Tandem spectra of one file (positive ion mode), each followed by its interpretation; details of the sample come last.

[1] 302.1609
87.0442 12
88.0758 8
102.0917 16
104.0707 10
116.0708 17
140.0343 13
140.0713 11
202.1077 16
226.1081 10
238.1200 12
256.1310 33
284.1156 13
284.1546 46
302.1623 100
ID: Low-mass fragments fit 140.0713 C7H10NO2+, 140.0343 C6H6NO3+, 116.0708 C5H10NO2+, 104.0707 C4H10NO2+, 102.0917 C5H12NO+, 88.0758 C4H10NO+, 87.0442 C4H7O2+. No formula scored well. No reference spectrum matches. RT = 0.5 min

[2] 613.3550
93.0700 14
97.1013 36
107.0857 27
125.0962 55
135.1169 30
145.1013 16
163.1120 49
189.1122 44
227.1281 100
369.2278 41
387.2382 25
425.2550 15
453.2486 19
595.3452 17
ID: Precursor loses H2O to 595.3452. Low-mass fragments fit 163.1120 C11H15O+, 145.1013 C11H13+, 135.1169 C10H15+, 107.0857 C8H11+, 97.1013 C7H13+, 93.0700 C7H9+. No formula scored well. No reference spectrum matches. RT = 5.5 min

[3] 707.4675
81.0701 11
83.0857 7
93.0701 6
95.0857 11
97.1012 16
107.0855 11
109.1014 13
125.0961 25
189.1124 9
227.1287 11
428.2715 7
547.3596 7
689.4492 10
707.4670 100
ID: Low-mass fragments fit 109.1014 C8H13+, 107.0855 C8H11+, 97.1012 C7H13+, 95.0857 C7H11+, 93.0701 C7H9+, 83.0857 C6H11+, 81.0701 C6H9+. Candidate ion formulas, none certain: C47H63O5+ (score 0.35, explains 79%). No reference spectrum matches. RT = 7.2 min

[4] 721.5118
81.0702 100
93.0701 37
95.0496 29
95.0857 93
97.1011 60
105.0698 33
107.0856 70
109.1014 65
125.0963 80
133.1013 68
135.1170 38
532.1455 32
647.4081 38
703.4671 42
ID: Ion formula probably C36H74NaO12+. Another ion of the same compound would help confirm this. (p = 0.73). RT = 7.2 min.
Peaks:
- 81.0702 = C6H9+
- 93.0701 = C7H9+
- 95.0496 = C6H7O+
- 95.0857 = C7H11+
- 97.1011 = C7H13+
- 105.0698 = C8H9+
- 107.0856 = C8H11+
- 109.1014 = C8H13+
- 135.1170 = C10H15+

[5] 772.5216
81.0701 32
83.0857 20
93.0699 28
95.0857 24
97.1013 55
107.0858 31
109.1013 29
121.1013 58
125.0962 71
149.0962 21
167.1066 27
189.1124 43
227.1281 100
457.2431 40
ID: Likely formula C41H70O12 ([M+NH4]+, ion C41H74NO12+). (p = 0.80). RT = 7.5 min.
Peaks:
- 81.0701 = C6H9+
- 83.0857 = C6H11+
- 93.0699 = C7H9+
- 95.0857 = C7H11+
- 97.1013 = C7H13+
- 107.0858 = C8H11+
- 109.1013 = C8H13+
- 149.0962 = C10H13O+
- 167.1066 = C10H15O2+
- 189.1124 = C9H17O4+
- 227.1281 = C12H19O4+
- 457.2431 = C23H37O9+
Possible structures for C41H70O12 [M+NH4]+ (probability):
- Mutalomycin, COC1C(C)C(C(C)C2OC3(CCC(C)(C4CCC(C)(C5OC(C6OC(C)(O)C(C)CC6C)CC5C)O4)O3)CC(O)C2C)OC(O)(C(C)C(=O)O)C1C, p=0.30
- other, p=0.70

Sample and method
Organism listed for the study: Homo sapiens
Acquired on: Q Exactive
This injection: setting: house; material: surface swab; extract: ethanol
Study: Homechem LCMS data
